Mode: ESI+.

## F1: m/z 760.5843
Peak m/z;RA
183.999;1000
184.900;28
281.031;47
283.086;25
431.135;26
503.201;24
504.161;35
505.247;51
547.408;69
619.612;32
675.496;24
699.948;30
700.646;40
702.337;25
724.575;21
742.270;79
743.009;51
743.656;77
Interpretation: Ion formula probably C42H83NO8P+. Elutes at 88.6 min.

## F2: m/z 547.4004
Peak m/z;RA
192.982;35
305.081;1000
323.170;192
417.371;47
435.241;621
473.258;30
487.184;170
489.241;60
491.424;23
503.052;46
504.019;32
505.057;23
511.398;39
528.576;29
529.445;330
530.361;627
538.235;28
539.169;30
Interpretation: Composition C33H55O6+; not identified further. A better scan would help confirm this. Some main peaks are unassigned, so the spectrum may be mixed. Elutes at 88.9 min.

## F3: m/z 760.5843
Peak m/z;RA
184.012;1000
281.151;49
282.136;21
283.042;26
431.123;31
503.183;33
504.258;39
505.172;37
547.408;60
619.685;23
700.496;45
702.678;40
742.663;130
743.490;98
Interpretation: Ion formula probably C42H83NO8P+. A better scan would help confirm this. Elutes at 89.7 min.

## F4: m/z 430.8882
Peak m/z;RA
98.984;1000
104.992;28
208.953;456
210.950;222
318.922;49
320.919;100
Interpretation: Reads as inorganic or metal-containing ion. Elutes at 89.0 min.

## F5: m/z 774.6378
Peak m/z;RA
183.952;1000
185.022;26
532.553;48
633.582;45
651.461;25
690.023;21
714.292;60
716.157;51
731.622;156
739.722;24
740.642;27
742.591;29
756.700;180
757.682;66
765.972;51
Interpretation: Ion formula probably C44H89NO7P+. Elutes at 88.7 min.

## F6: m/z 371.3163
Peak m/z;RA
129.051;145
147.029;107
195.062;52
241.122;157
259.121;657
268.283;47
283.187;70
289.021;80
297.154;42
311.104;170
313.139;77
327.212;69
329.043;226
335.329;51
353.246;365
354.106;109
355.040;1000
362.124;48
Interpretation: Composition C22H43O4+; not identified further. A better scan would help confirm this. Some main peaks are unassigned, so the spectrum may be mixed. Elutes at 88.7 min.

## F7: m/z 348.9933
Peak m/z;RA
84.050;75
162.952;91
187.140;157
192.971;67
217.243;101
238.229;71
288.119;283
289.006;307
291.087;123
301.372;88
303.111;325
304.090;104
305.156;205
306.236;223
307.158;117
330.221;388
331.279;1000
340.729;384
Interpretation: Reads as inorganic or metal-containing ion. A better scan would help confirm this. Elutes at 89.3 min.

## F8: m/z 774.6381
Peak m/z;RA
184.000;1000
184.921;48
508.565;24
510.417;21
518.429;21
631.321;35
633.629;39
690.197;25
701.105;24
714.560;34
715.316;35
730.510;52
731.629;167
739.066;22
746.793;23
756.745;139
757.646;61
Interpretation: Ion formula probably C44H89NO7P+. Elutes at 89.7 min.
Annotated peaks: 731.629 = C43H88O6P+ loss of HNCO | 184.000 = C3H7NO6P+

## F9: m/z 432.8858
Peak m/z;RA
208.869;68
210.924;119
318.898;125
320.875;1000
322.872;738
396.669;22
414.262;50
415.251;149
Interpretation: Reads as inorganic or metal-containing ion. Elutes at 88.9 min.

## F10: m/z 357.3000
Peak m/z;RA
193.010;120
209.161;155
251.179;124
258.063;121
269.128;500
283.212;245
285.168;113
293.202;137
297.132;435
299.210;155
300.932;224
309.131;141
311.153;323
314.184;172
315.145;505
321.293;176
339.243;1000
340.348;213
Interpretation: Ion formula probably C21H41O4+. A better scan would help confirm this. Elutes at 89.0 min.

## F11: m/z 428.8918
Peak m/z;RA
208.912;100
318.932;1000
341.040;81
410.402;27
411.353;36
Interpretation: Reads as inorganic or metal-containing ion. Elutes at 89.2 min.

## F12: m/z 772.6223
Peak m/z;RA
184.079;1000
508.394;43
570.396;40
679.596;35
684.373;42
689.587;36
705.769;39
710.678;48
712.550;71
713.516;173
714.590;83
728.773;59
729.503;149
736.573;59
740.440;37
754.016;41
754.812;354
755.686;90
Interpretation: Ion formula probably C44H87NO7P+. Elutes at 88.7 min.

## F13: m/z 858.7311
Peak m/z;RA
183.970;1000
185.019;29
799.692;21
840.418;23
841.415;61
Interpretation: Ion formula probably C50H101NO7P+. Another ion of the same compound would help confirm this. Some main peaks are unassigned, so the spectrum may be mixed. Elutes at 89.1 min.

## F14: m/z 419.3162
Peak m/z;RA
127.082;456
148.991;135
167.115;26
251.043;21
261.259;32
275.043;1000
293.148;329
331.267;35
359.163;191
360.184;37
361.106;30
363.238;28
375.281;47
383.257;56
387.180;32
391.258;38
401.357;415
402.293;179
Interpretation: Ion formula probably C26H43O4+. A better scan would help confirm this. Some main peaks are unassigned, so the spectrum may be mixed. Elutes at 88.8 min.

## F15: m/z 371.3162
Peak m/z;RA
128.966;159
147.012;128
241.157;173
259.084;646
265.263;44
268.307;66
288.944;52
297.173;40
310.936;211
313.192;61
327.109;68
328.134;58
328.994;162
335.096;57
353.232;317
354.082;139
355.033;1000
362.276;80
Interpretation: Composition C22H43O4+; not identified further. A better scan would help confirm this. Some main peaks are unassigned, so the spectrum may be mixed. Elutes at 89.7 min.

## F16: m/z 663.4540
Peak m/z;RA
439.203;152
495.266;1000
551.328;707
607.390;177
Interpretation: [M+H]+ of C42H63O4P, probably Tris(2,4-di-tert-butylphenyl)phosphate, CC(C)(C)c1ccc(OP(=O)(Oc2ccc(C(C)(C)C)cc2C(C)(C)C)Oc2ccc(C(C)(C)C)cc2C(C)(C)C)c(C(C)(C)C)c1. Class: Organic phosphoric acids and derivatives. Elutes at 89.5 min.
Possible structures for C42H63O4P [M+H]+ (probability): 80% Tris(2,4-di-tert-butylphenyl)phosphate, CC(C)(C)c1ccc(OP(=O)(Oc2ccc(C(C)(C)C)cc2C(C)(C)C)Oc2ccc(C(C)(C)C)cc2C(C)(C)C)c(C(C)(C)C)c1 | 4% tris(3,5-ditert-butylphenyl) phosphate, CC(C)(C)c1cc(OP(=O)(Oc2cc(C(C)(C)C)cc(C(C)(C)C)c2)Oc2cc(C(C)(C)C)cc(C(C)(C)C)c2)cc(C(C)(C)C)c1 | 16% not listed
Annotated peaks: 607.390 = C38H56O4P+ loss of C4H8 | 551.328 = C34H48O4P+ loss of C8H16 | 495.266 = C30H40O4P+ loss of C12H24 | 439.203 = C26H32O4P+

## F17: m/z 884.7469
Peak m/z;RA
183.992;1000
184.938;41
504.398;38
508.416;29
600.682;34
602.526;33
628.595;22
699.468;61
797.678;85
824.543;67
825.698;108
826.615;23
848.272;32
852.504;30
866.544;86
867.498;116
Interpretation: A weak lead: PC O-44:2, C52H102NO7P, [M+H]+. A better scan would help confirm this. Elutes at 89.2 min.
Annotated peaks: 797.678 = C48H94O6P+ loss of C4H9NO | 183.992 = C7H5O4P+•

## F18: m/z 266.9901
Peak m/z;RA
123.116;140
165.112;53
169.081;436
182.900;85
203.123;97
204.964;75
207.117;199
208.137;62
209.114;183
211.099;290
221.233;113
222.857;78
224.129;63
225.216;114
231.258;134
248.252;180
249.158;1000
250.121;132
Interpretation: Reads as inorganic or metal-containing ion. A better scan would help confirm this. Elutes at 89.6 min.

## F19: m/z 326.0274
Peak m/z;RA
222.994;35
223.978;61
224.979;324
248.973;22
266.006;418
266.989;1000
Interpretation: Reads as inorganic or metal-containing ion. A better scan would help confirm this. Elutes at 89.6 min.

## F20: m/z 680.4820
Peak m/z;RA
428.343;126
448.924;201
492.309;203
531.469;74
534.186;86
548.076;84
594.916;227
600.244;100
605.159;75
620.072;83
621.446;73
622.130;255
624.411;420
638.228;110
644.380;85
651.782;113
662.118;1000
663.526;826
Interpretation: Ion formula probably C42H67NO4P+. Another ion of the same compound would help confirm this. Elutes at 89.5 min.

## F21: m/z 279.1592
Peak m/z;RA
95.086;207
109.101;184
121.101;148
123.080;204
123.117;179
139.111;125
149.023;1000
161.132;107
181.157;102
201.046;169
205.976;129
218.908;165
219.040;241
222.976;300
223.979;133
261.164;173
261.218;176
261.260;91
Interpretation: Ion C16H23O4+, likely [M+H]+ of C16H22O4; structure open. Elutes at 89.0 min.
Possible structures for C16H22O4 [M+H]+ (probability): 9% Dibutyl phthalate, CCCCOC(=O)c1ccccc1C(=O)OCCCC | 4% Octyl hydrogen phthalate, CCCCCCCCOC(=O)c1ccccc1C(=O)O | 87% not listed
Annotated peaks: 161.132 = C12H17+ loss of C4H6O4 | 149.023 = C8H5O3+ loss of C8H18O | 139.111 = C9H15O+ loss of C7H8O3 | 123.117 = C9H15+ loss of C7H8O4 | 123.080 = C8H11O+ loss of C8H12O3 | 121.101 = C9H13+ loss of C7H10O4 | 109.101 = C8H13+ loss of C8H10O4 | 95.086 = C7H11+ loss of C9H12O4

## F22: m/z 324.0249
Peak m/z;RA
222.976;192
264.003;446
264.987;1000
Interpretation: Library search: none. Ranked ion formulas (unconfirmed): C8H16KNO8P+ 0.44. Neutral losses: C2H4O2 to 264.003. Elutes at 88.8 min.

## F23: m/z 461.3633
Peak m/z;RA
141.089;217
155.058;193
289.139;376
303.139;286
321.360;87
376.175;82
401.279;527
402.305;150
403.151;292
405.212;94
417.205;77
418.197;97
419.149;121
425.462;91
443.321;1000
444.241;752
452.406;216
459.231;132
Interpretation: Ion formula probably C29H49O4+. A better scan would help confirm this. Some main peaks are unassigned, so the spectrum may be mixed. Elutes at 88.8 min.

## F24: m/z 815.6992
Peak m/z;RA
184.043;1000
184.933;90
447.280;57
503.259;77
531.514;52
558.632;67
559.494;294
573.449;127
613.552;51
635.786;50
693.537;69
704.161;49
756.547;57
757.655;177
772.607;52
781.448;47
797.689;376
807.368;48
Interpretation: Ion formula probably C47H96N2O6P+. Elutes at 88.8 min.
Annotated peaks: 797.689 = C47H94N2O5P+ loss of H2O | 531.514 = C36H67O2+

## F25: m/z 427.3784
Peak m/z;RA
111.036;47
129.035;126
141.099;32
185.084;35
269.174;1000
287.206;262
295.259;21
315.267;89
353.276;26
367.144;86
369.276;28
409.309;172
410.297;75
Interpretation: Composition C26H51O4+; not identified further. A better scan would help confirm this. Some main peaks are unassigned, so the spectrum may be mixed. Elutes at 89.6 min.

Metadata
Organism: Homo sapiens
Acquired on: LTQ Orbitrap Velos
Study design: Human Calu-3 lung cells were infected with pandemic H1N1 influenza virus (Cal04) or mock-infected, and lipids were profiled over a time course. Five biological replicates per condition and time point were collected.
Sample metadata: treatment: mock infection; method: lipidomics LC-MS/MS, positive mode, C18 column, LTQ Orbitrap Velos; strain: Calu-3; material: cultured lung cells, lipid extract; extract: MPLEx chloroform/methanol, organic phase (lipids); time: 36 h
Title: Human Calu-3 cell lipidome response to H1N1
Keywords: omics, lipidomics, H7N9
